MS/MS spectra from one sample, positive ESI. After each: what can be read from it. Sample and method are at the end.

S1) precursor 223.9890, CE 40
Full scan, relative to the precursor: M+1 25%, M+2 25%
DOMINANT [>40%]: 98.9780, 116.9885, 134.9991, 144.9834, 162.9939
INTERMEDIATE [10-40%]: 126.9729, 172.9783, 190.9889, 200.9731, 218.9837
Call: Unassigned. It comes off at 45 s.

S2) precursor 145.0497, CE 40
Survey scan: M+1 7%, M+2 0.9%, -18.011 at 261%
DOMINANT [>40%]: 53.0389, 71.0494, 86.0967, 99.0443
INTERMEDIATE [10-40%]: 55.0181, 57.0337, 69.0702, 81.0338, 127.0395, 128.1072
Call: Mass differences fit H2O to 127.0395, CH2O2 to 99.0443, CH2O2 + H2O to 81.0338, C2H2O3 to 71.0494. It comes off at 31 s.

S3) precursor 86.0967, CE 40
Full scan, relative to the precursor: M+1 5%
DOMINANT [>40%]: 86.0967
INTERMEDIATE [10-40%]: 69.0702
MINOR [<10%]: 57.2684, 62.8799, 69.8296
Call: Composition C5H12N+; not identified further. This scan alone may not settle the call. It comes off at 51 s.

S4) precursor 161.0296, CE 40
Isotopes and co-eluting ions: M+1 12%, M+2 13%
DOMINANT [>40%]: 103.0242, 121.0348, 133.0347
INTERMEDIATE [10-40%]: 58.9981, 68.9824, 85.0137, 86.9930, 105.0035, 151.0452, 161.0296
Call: Probably not a sample metabolite as such: magnesium adduct ion, MgC4H9O5+. It comes off at 57 s.

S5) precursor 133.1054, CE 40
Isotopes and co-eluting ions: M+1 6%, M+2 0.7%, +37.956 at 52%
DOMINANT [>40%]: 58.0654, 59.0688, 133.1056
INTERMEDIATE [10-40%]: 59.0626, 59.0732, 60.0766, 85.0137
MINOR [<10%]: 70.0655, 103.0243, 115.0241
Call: Composition C6H14NO2+; not identified further. What was isolated is the M+1 isotope of that ion. It comes off at 57 s.

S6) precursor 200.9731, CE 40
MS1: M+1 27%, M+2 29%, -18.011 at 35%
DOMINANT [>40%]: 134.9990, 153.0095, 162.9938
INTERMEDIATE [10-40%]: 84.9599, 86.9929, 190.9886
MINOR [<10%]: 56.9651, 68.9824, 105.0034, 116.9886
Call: Probably not a sample metabolite as such: calcium adduct ion, CaC8H3NO3+. It comes off at 48 s.

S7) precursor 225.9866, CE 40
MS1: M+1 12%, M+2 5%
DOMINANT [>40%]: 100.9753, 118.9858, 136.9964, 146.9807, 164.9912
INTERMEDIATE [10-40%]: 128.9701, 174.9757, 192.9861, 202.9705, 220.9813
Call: Reads as inorganic or metal-containing ion. It comes off at 48 s.

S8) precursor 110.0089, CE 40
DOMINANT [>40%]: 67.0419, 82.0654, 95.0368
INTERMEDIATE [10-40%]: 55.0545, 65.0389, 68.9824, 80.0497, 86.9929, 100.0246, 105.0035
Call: Probably not a sample metabolite as such: magnesium adduct ion, MgC3H4NO2+. This scan alone may not settle the call. The spectrum may be mixed. It comes off at 58 s.

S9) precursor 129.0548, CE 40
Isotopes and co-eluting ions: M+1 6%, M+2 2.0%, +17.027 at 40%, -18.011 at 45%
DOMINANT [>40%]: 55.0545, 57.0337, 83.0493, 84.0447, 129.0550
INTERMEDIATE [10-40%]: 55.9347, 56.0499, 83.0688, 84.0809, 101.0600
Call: Mass differences fit CO to 101.0600, CH2O2 to 83.0493, C2H2O3 to 55.0545. It comes off at 14 s.

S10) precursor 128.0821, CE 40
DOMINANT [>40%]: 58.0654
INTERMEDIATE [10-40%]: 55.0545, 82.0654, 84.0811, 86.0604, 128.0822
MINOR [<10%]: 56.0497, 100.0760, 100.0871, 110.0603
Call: [M+H]+ of C5H9N3O; best candidate, uncertain: 2-imino-1,5-dimethylimidazolidin-4-one, CC1C(=O)NC(=N)N1C. The spectrum may be mixed. It comes off at 72 s.
Structure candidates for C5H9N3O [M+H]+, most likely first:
2-imino-1,5-dimethylimidazolidin-4-one, CC1C(=O)NC(=N)N1C, p=0.62
2-amino-4,4-dimethyl-1H-imidazol-5-one, CC1(C)N=C(N)NC1=O, p=0.18
something else, p=0.20
Peak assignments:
55.0545 C4H7+
56.0497 C3H6N+
58.0654 C3H8N+
86.0604 C4H8NO+
100.0871 C4H10N3+
128.0822 C5H10N3O+ precursor

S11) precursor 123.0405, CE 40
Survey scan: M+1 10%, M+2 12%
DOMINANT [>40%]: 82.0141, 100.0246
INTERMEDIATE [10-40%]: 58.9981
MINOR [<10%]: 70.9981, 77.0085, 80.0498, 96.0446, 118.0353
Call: Probably not a sample metabolite as such: magnesium adduct ion, MgC4H7N2O+. It comes off at 50 s.

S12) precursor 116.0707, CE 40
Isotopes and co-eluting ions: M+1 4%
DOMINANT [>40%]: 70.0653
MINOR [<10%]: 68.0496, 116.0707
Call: Likely Proline, O=C(O)C1CCCN1 (C5H9NO2, [M+H]+). Likely class: Carboxylic acids and derivatives. It comes off at 65 s.
Structure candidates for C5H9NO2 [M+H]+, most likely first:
Proline, O=C(O)C1CCCN1, p=0.77
2-(prop-1-enylamino)acetic acid, CC=CNCC(=O)O, p=0.03
something else, p=0.20
Peak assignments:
70.0653 C4H8N+ pyrrolinium (proline/pyrrolidine immonium)
116.0707 C5H10NO2+ precursor

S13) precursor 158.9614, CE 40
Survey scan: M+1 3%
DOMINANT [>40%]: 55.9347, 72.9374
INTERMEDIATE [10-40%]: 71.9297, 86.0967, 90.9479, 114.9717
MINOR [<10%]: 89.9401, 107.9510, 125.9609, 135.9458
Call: Reads as inorganic or metal-containing ion. It comes off at 6 s.

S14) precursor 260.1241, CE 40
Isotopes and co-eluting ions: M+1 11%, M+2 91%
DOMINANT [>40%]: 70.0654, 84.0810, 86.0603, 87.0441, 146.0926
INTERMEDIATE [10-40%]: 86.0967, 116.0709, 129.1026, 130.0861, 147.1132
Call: Tentative composition C10H18N3O5+. It comes off at 77 s.
Peak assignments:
70.0654 C4H8N+
84.0810 C5H10N+
86.0603 C4H8NO+
86.0967 C5H12N+
87.0441 C4H7O2+
116.0709 C5H10NO2+
129.1026 C6H13N2O+
130.0861 C6H12NO2+
146.0926 C5H12N3O2+
147.1132 C6H15N2O2+

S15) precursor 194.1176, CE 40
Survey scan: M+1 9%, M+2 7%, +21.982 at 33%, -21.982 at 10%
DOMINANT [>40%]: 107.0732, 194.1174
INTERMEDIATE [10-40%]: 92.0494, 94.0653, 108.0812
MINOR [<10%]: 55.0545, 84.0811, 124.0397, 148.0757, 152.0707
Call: Likely formula C11H15NO2 ([M+H]+, ion C11H16NO2+). Likely class: Pyridines and derivatives. It comes off at 77 s.
Peak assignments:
55.0545 C4H7+
84.0811 C5H10N+
92.0494 C6H6N+
94.0653 C6H8N+
107.0732 C7H9N+•
108.0812 C7H10N+
124.0397 C6H6NO2+
148.0757 C9H10NO+
152.0707 C8H10NO2+
194.1174 C11H16NO2+ precursor

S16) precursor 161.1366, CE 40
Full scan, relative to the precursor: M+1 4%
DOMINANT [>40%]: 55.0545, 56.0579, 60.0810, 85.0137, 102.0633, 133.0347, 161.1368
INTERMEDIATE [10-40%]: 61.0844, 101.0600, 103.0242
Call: Composition C8H18NO2+; not identified further. What was isolated is the M+1 isotope of that ion. It comes off at 61 s.

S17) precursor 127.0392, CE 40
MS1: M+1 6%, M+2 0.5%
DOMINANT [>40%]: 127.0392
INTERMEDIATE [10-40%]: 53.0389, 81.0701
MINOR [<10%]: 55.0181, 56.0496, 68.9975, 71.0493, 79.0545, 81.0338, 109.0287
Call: Composition C6H7O3+; not identified further. It comes off at 30 s.
Peak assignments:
53.0389 C4H5+
55.0181 C3H3O+
68.9975 C3HO2+
71.0493 C4H7O+
81.0338 C5H5O+
109.0287 C6H5O2+
127.0392 C6H7O3+ precursor

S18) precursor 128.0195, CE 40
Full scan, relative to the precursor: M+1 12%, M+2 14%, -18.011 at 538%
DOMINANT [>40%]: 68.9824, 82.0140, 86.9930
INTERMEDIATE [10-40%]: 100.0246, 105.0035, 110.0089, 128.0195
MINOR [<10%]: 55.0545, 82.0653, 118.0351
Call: Probably not a sample metabolite as such: magnesium adduct ion, MgC3H6NO3+. It comes off at 44 s.

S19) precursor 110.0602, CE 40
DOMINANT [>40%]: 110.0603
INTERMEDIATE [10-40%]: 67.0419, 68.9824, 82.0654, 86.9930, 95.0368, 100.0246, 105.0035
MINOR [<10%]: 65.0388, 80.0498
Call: Composition C6H8NO+; not identified further. This scan alone may not settle the call. The spectrum may be mixed. It comes off at 59 s.

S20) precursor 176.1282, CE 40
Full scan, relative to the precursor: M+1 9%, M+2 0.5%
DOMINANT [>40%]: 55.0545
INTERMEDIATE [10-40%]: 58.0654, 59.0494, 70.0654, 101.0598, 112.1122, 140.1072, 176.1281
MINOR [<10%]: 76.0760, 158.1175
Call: Likely 5-(2-hydroxypropylamino)pentanoic acid, CC(O)CNCCCCC(=O)O (C8H17NO3, [M+H]+). It comes off at 77 s.
Structure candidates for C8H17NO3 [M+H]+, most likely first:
5-(2-hydroxypropylamino)pentanoic acid, CC(O)CNCCCCC(=O)O, p=0.77
something else, p=0.23
Peak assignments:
55.0545 C4H7+
58.0654 C3H8N+
59.0494 C3H7O+
70.0654 C4H8N+
76.0760 C3H10NO+
101.0598 C5H9O2+
112.1122 C7H14N+
140.1072 C8H14NO+
158.1175 C8H16NO2+
176.1281 C8H18NO3+ precursor

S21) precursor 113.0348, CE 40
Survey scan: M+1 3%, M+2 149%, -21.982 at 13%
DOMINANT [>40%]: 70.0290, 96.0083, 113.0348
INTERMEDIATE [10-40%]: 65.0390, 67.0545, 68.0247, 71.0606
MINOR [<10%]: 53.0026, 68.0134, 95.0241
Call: [M+H]+ of C4H4N2O2; probably Uracil, O=c1cc[nH]c(=O)[nH]1 or a near isomer. It comes off at 37 s.
Structure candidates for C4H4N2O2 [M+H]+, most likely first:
Uracil, O=c1cc[nH]c(=O)[nH]1, p=0.40
something else, p=0.60
Peak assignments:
53.0026 C3HO+
68.0134 C3H2NO+
70.0290 C3H4NO+
95.0241 C4H3N2O+
96.0083 C4H2NO2+
113.0348 C4H5N2O2+ precursor

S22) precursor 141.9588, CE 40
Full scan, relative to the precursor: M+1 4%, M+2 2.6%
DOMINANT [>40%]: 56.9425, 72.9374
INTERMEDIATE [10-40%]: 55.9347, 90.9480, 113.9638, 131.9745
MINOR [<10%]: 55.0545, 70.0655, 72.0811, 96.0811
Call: Reads as inorganic or metal-containing ion. It comes off at 5 s.

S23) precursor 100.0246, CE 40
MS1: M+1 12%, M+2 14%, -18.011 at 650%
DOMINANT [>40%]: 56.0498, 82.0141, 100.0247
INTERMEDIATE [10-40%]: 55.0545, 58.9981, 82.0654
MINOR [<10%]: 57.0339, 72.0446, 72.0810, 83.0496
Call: Mass differences fit H2O to 82.0141. It comes off at 46 s.

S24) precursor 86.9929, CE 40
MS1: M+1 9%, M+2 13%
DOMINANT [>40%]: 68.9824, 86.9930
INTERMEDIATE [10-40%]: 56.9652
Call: Reads as inorganic or metal-containing ion. This scan alone may not settle the call. It comes off at 50 s.

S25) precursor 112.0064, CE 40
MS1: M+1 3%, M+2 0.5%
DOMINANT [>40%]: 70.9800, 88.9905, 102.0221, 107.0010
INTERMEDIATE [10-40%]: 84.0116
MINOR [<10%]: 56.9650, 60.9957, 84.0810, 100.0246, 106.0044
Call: Probably not a sample metabolite as such: calcium adduct ion, CaC3H6NO+. It comes off at 45 s.

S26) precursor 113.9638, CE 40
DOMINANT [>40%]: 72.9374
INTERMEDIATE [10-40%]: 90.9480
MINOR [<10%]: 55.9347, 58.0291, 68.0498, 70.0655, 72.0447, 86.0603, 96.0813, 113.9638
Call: Probably not a sample metabolite as such: iron adduct ion, FeC2H4NO+. The spectrum may be mixed. It comes off at 2 s.

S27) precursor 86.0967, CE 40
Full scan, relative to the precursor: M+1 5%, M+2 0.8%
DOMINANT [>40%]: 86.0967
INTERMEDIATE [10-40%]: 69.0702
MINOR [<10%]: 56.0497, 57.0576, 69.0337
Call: Likely formula C5H11N ([M+H]+, ion C5H12N+). It comes off at 18 s.
Peak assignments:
56.0497 C3H6N+
69.0702 C5H9+
86.0967 C5H12N+ precursor

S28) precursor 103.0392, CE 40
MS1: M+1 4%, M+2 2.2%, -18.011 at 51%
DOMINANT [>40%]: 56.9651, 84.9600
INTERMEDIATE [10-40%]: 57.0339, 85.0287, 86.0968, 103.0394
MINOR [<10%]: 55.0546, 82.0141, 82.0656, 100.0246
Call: Mass differences fit H2O to 85.0287, CH2O2 to 57.0339. It comes off at 43 s.

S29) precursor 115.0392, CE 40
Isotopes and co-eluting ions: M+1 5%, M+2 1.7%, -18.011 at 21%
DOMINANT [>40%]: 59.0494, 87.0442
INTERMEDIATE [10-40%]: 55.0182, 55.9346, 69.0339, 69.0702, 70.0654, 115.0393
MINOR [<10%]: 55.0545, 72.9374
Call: Mass differences fit CO to 87.0442, CH2O2 to 69.0339, C2H4O2 to 55.0182. It comes off at 18 s.

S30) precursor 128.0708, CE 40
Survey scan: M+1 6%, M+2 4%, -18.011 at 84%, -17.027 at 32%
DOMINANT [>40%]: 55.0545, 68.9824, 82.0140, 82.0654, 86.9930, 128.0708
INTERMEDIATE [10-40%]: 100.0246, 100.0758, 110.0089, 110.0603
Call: Likely formula C6H9NO2 ([M+H]+, ion C6H10NO2+). It comes off at 42 s.
Structure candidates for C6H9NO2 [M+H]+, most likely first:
2,3,4,5-tetrahydropyridine-2-carboxylic acid, O=C(O)C1CCCC=N1, p=0.14
something else, p=0.86
Peak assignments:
55.0545 C4H7+
82.0654 C5H8N+
100.0758 C5H10NO+
110.0603 C6H8NO+
128.0708 C6H10NO2+ precursor

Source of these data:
Species: Homo sapiens
MS platform: Thermo Fusion Tribrid Orbitrap
Sample: material: feces; extract: 80% methanol with 0.1% formic acid; chromatography: Reversed phase; BEH C18 column (2.1 × 100 mm, 1.7 µm particle size; ); treatment: defined diet
Study: Global profiling for human feces
Accession: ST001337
